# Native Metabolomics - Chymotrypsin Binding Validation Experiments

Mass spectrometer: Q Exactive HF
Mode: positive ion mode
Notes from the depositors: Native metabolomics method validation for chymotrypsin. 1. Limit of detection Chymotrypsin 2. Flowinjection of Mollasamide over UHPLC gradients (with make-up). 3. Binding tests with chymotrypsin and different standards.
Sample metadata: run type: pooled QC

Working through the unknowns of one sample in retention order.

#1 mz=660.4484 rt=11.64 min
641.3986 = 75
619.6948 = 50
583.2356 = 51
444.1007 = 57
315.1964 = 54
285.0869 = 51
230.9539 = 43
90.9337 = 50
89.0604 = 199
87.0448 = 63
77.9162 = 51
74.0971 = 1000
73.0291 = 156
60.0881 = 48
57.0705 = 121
Formula candidates: C38H62NO8+ (56% of fragment height). Top candidate: [M+H]+ of C38H61NO8. Under C38H62NO8+: main product ions: 315.1964 C20H27O3+, 87.0448 C4H7O2+, 74.0971 C4H12N+, 73.0291 C3H5O2+, 57.0705 C4H9+.

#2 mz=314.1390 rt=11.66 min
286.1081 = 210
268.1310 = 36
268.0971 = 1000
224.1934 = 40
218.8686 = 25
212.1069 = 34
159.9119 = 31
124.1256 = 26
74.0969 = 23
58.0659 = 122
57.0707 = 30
[M+H]+ of C18H19NO4, probably Coumarin 314, CCOC(=O)c1cc2cc3c4c(c2oc1=O)CCCN4CCC3. Likely class: Coumarins and derivatives. Estimated probability 0.88.
Peak assignments: 58.0659: C3H8N+; 268.0971: C16H14NO3+; 286.1081: C16H16NO4+
Structure candidates for C18H19NO4 [M+H]+, most likely first: Coumarin 314, CCOC(=O)c1cc2cc3c4c(c2oc1=O)CCCN4CCC3, p=0.88; not listed, p=0.12

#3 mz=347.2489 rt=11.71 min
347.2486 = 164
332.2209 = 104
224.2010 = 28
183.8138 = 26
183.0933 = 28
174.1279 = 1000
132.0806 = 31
Tentative composition C24H31N2+. Estimated probability 0.53.
Peak assignments: 174.1279: C12H16N+; 347.2486: C24H31N2+ (precursor)

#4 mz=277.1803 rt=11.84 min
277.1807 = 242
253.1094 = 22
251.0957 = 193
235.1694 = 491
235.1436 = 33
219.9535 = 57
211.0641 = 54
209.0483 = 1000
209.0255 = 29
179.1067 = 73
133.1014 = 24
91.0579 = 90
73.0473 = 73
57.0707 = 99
Neutral losses: C2H2O to 235.1694. Fragments with one fitting formula: 57.0707 C4H9+.

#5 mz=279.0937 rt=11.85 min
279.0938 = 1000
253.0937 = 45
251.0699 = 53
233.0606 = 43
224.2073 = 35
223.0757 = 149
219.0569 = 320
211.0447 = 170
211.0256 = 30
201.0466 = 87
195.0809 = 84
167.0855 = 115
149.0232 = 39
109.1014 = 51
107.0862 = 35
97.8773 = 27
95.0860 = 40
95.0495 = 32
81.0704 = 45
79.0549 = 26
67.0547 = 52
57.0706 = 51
Ion formula C18H16OP+; adduct and structure open.

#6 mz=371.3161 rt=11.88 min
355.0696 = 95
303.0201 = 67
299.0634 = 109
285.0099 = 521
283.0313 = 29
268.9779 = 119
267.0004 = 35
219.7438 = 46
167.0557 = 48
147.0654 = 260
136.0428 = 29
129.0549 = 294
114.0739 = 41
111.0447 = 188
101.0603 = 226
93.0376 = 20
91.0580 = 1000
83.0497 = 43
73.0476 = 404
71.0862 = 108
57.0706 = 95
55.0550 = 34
Ion formula C22H43O4+; adduct and structure open. Much of the strong signal is not assigned to this ion.

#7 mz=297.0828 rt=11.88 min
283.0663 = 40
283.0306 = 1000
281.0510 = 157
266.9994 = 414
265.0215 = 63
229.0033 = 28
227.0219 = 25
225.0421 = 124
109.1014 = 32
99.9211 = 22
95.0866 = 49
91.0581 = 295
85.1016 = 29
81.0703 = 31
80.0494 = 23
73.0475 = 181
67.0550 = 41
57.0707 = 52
Probably not a sample metabolite as such: iron adduct ion, FeC10H25O4S+. Estimated probability 0.68.

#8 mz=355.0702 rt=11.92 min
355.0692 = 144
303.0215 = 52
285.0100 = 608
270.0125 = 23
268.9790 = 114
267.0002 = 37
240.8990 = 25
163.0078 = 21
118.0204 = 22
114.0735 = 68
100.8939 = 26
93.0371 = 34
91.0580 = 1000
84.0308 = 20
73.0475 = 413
Likely siloxane background ion. Estimated probability 0.95.

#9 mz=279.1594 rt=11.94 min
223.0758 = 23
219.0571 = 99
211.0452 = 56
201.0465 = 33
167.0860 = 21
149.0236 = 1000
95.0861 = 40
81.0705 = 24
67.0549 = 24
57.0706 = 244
[M+H]+ of C16H22O4; probably Dibutyl phthalate, CCCCOC(=O)c1ccccc1C(=O)OCCCC or a near isomer. Likely class: Benzene and substituted derivatives. Estimated probability 0.81.
Peak assignments: 57.0706: C4H9+; 149.0236: C8H5O3+
Structure candidates for C16H22O4 [M+H]+, most likely first: Dibutyl phthalate, CCCCOC(=O)c1ccccc1C(=O)OCCCC, p=0.81; Diisobutyl phthalate, CC(C)COC(=O)c1ccccc1C(=O)OCC(C)C, p=0.06; not listed, p=0.13

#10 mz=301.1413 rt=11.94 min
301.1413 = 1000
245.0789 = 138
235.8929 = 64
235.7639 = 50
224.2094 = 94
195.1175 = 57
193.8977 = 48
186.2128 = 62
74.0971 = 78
Ion C16H22NaO4+, likely [M+Na]+ of C16H22O4; structure open.

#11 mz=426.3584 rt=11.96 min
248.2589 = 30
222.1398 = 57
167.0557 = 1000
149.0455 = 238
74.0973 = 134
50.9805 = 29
Likely siloxane background ion. Estimated probability 0.95.

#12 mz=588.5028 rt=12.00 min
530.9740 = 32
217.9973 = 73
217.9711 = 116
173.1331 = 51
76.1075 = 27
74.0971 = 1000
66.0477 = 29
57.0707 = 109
Formula candidates: C34H70NO4S+ (58% of fragment height). Fragments with one fitting formula: 173.1331 C13H17+, 74.0971 C4H12N+, 57.0707 C4H9+.

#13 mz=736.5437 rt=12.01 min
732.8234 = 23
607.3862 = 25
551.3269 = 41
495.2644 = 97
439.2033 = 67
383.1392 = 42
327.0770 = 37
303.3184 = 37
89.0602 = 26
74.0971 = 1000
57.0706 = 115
Fragments with one fitting formula: 74.0971 C4H12N+, 57.0706 C4H9+.

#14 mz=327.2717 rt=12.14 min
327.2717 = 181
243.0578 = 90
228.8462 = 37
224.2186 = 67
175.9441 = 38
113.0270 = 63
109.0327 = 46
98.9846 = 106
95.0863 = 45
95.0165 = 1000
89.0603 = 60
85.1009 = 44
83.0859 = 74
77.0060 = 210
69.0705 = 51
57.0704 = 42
Fragments with one fitting formula: 89.0603 C4H9O2+, 83.0859 C6H11+, 69.0705 C5H9+.

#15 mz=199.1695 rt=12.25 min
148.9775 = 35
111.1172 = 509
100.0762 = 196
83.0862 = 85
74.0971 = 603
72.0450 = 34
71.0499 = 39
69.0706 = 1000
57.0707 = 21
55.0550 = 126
Ion C12H23O2+, likely [M+H]+ of C12H22O2; structure open. Estimated probability 0.88.
Peak assignments: 55.0550: C4H7+; 69.0706: C5H9+; 83.0862: C6H11+; 111.1172: C8H15+

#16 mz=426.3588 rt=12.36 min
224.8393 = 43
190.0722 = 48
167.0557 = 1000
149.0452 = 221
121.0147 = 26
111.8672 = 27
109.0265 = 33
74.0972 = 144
Likely siloxane background ion. Estimated probability 0.95.

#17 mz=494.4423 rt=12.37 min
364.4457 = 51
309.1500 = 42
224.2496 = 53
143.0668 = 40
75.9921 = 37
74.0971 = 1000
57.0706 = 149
Fragments with one fitting formula: 74.0971 C4H12N+, 57.0706 C4H9+.

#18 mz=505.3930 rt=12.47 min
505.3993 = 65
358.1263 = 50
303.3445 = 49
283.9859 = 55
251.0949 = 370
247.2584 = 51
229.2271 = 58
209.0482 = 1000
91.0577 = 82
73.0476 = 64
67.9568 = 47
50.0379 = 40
Formula candidates: C28H57O5S+ (51% of fragment height).

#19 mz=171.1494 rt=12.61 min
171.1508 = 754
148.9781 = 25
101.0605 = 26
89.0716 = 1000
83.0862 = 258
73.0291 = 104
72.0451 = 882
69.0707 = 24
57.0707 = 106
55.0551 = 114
Ion C9H19N2O+, likely [M+H]+ of C9H18N2O; structure open. Estimated probability 0.89.
Peak assignments: 55.0551: C4H7+; 57.0707: C4H9+; 72.0451: C3H6NO+; 83.0862: C6H11+; 89.0716: C3H9N2O+; 171.1508: C9H19N2O+ (precursor)
Structure candidates for C9H18N2O [M+H]+, most likely first: 3-Cyclohexyl-1,1-dimethylurea, CN(C)C(=O)NC1CCCCC1, p=0.23; not listed, p=0.77

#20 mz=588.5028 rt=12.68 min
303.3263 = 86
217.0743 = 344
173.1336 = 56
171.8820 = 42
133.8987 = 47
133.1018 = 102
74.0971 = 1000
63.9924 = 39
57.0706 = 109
Formula candidates: C34H70NO4S+ (73% of fragment height). Fragments with one fitting formula: 173.1336 C13H17+, 133.1018 C10H13+, 74.0971 C4H12N+, 57.0706 C4H9+.

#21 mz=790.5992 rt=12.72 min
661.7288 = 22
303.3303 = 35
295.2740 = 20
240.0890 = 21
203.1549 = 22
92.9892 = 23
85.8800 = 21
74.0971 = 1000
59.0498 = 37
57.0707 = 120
Fragments with one fitting formula: 74.0971 C4H12N+, 57.0707 C4H9+.

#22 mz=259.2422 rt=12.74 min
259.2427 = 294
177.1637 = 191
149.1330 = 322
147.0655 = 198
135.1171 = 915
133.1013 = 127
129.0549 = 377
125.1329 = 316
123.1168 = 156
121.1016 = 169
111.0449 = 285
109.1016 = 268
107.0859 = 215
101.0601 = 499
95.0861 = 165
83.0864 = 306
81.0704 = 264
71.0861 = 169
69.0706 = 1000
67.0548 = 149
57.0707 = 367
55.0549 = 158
Tentative composition C19H31+. Estimated probability 0.78.
Peak assignments: 55.0549: C4H7+; 57.0707: C4H9+; 67.0548: C5H7+; 69.0706: C5H9+; 71.0861: C5H11+; 81.0704: C6H9+; 83.0864: C6H11+; 95.0861: C7H11+; 107.0859: C8H11+; 109.1016: C8H13+; 121.1016: C9H13+; 123.1168: C9H15+; 125.1329: C9H17+; 133.1013: C10H13+; 135.1171: C10H15+; 149.1330: C11H17+; 177.1637: C13H21+; 259.2427: C19H31+ (precursor)
